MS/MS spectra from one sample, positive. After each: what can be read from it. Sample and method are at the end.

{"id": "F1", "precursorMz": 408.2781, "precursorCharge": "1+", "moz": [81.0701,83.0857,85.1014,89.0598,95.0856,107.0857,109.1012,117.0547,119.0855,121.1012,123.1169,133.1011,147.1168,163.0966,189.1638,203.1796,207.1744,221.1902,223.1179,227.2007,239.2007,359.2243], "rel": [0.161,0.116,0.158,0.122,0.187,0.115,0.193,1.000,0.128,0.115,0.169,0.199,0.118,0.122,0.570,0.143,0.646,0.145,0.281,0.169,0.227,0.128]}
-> Best ion formula, uncertain: C20H42NO5S+. Eluted at 11.0 min.
Annotated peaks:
- 81.0701 C6H9+
- 83.0857 C6H11+
- 85.1014 C6H13+
- 95.0856 C7H11+
- 107.0857 C8H11+
- 109.1012 C8H13+
- 117.0547 C5H9O3+
- 119.0855 C9H11+
- 121.1012 C9H13+
- 123.1169 C9H15+
- 133.1011 C10H13+
- 147.1168 C11H15+
- 163.0966 C7H15O4+
- 189.1638 C14H21+
- 203.1796 C15H23+
- 207.1744 C14H23O+
- 221.1902 C15H25O+
- 227.2007 C14H27O2+
- 239.2007 C15H27O2+
- 359.2243 C19H35O4S+

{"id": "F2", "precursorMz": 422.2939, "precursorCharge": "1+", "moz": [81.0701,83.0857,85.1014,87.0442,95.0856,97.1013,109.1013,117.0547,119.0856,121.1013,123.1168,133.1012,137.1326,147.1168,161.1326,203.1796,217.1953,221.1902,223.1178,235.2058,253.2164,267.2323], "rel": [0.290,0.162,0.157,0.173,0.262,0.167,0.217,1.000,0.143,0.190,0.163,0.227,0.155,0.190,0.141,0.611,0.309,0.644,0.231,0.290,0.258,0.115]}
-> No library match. Tentative formulas, best first: C21H44NO5S+ (90% of fragment height). Under C21H44NO5S+: main product ions: 267.2323 C17H31O2+, 253.2164 C16H29O2+, 221.1902 C15H25O+, 217.1953 C16H25+, 203.1796 C15H23+, 161.1326 C12H17+, 147.1168 C11H15+, 137.1326 C10H17+, 133.1012 C10H13+, 123.1168 C9H15+, 121.1013 C9H13+, 119.0856 C9H11+, 117.0547 C5H9O3+, 109.1013 C8H13+, 97.1013 C7H13+, 95.0856 C7H11+, 87.0442 C4H7O2+, 85.1014 C6H13+, 83.0857 C6H11+, 81.0701 C6H9+. Eluted at 11.2 min.

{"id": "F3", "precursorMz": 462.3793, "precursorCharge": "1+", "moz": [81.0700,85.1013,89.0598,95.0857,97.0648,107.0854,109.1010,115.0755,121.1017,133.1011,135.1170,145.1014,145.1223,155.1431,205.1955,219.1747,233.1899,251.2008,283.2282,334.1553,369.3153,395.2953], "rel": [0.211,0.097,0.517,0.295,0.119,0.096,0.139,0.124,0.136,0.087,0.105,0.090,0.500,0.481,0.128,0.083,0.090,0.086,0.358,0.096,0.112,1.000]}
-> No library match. No confident formula. Small ions: 155.1431 C10H19O+, 145.1223 C8H17O2+, 145.1014 C11H13+, 135.1170 C10H15+, 133.1011 C10H13+, 121.1017 C9H13+, 115.0755 C6H11O2+, 109.1010 C8H13+, 107.0854 C8H11+, 97.0648 C6H9O+, 95.0857 C7H11+, 89.0598 C4H9O2+, 85.1013 C6H13+, 81.0700 C6H9+. Eluted at 11.2 min.

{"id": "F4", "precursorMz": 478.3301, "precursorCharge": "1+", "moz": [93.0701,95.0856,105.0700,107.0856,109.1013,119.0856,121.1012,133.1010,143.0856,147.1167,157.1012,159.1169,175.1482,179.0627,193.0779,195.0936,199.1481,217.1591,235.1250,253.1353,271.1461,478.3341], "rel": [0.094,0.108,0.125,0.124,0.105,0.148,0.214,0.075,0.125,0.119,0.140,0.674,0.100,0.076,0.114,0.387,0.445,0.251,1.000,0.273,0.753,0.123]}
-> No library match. Tentative formulas, best first: C24H49NO6P+ (88% of fragment height). Small ions: 159.1169 C12H15+, 157.1012 C12H13+, 147.1167 C11H15+, 143.0856 C11H11+, 133.1010 C10H13+, 121.1012 C9H13+, 119.0856 C9H11+, 109.1013 C8H13+, 107.0856 C8H11+, 105.0700 C8H9+, 95.0856 C7H11+, 93.0701 C7H9+. Eluted at 11.3 min.

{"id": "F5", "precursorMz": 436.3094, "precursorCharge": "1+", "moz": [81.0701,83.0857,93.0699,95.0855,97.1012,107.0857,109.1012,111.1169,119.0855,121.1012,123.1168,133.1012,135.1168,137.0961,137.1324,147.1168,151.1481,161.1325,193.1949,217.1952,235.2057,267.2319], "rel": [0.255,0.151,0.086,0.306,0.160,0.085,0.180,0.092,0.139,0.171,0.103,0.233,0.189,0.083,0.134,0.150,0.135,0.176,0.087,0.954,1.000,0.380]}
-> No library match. Tentative formulas, best first: C22H46NO5S+ (100% of fragment height). Under C22H46NO5S+: assigned ions: 267.2319 C17H31O2+, 235.2057 C16H27O+, 217.1952 C16H25+, 193.1949 C14H25+, 161.1325 C12H17+, 151.1481 C11H19+, 147.1168 C11H15+, 137.1324 C10H17+, 137.0961 C9H13O+, 135.1168 C10H15+, 133.1012 C10H13+, 123.1168 C9H15+, 121.1012 C9H13+, 119.0855 C9H11+, 111.1169 C8H15+, 109.1012 C8H13+, 107.0857 C8H11+, 97.1012 C7H13+, 95.0855 C7H11+, 93.0699 C7H9+, 83.0857 C6H11+, 81.0701 C6H9+. Eluted at 11.3 min.

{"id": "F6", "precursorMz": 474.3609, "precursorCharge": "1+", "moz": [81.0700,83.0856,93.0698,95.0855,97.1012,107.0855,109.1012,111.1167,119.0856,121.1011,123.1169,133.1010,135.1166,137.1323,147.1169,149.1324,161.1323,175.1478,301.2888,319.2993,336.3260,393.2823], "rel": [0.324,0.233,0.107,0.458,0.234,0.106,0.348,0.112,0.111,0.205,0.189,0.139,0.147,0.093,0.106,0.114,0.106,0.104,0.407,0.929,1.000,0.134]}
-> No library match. Tentative formulas, best first: C26H52NO4S+ (93% of fragment height). Top candidate: [M+H]+ of C26H51NO4S. Under C26H52NO4S+: fragments: 393.2823 C24H41O2S+, 336.3260 C22H42NO+, 319.2993 C22H39O+, 175.1478 C13H19+, 161.1323 C12H17+, 149.1324 C11H17+, 147.1169 C11H15+, 137.1323 C10H17+, 135.1166 C10H15+, 133.1010 C10H13+, 123.1169 C9H15+, 121.1011 C9H13+, 119.0856 C9H11+, 111.1167 C8H15+, 109.1012 C8H13+, 107.0855 C8H11+, 97.1012 C7H13+, 95.0855 C7H11+, 93.0698 C7H9+, 83.0856 C6H11+, 81.0700 C6H9+. Eluted at 11.4 min.

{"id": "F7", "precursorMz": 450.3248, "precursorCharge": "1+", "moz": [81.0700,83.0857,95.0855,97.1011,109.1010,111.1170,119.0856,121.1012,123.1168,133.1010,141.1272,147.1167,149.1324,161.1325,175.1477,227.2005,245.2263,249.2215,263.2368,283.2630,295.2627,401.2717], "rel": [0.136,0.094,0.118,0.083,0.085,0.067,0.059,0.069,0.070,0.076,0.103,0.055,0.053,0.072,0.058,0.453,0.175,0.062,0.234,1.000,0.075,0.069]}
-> Best ion formula, uncertain: C23H48NO5S+. Eluted at 11.5 min.
Annotated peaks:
- 81.0700 C6H9+
- 83.0857 C6H11+
- 95.0855 C7H11+
- 97.1011 C7H13+
- 109.1010 C8H13+
- 111.1170 C8H15+
- 119.0856 C9H11+
- 121.1012 C9H13+
- 123.1168 C9H15+
- 133.1010 C10H13+
- 141.1272 C9H17O+
- 147.1167 C11H15+
- 149.1324 C11H17+
- 161.1325 C12H17+
- 175.1477 C13H19+
- 227.2005 C14H27O2+
- 245.2263 C18H29+
- 283.2630 C18H35O2+
- 295.2627 C19H35O2+
- 401.2717 C22H41O4S+

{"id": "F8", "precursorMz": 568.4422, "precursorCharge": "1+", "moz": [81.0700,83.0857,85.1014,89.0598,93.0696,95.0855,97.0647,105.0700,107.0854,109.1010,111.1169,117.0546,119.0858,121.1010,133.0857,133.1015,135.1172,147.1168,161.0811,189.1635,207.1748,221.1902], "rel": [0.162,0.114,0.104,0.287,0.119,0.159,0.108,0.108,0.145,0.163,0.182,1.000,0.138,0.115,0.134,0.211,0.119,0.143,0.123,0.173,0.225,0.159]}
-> Ion C29H62NO9+, likely [M+NH4]+ of C29H58O9; structure open. Likely class: Carboxylic acids and derivatives. This scan alone may not settle the call. Eluted at 11.5 min.
Structure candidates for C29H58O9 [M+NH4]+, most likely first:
- CCCCCCCCCCCCCCOCCOCCOCCOCCOCCOCCOCC(=O)OC (in silico) 0.19
- none of these 0.81
Annotated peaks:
- 81.0700 C6H9+
- 83.0857 C6H11+
- 85.1014 C6H13+
- 89.0598 C4H9O2+
- 93.0696 C7H9+
- 95.0855 C7H11+
- 97.0647 C6H9O+
- 105.0700 C8H9+
- 107.0854 C8H11+
- 109.1010 C8H13+
- 111.1169 C8H15+
- 117.0546 C5H9O3+
- 119.0858 C9H11+
- 121.1010 C9H13+
- 133.0857 C6H13O3+
- 133.1015 C10H13+
- 135.1172 C10H15+
- 147.1168 C11H15+
- 161.0811 C7H13O4+
- 189.1635 C14H21+
- 207.1748 C14H23O+
- 221.1902 C15H25O+

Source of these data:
Source given for the study: environmental samples
MS platform: Q Exactive
Preparation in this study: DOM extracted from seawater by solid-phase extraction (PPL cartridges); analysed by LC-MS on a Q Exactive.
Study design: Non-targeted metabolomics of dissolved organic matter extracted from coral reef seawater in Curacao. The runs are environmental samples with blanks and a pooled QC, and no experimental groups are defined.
Setting: coral reef
Method: Q Exactive LC-MS
Material: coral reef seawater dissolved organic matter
Extract: solid-phase extraction (PPL)
Data set: DOM - Curacao Coral Reef
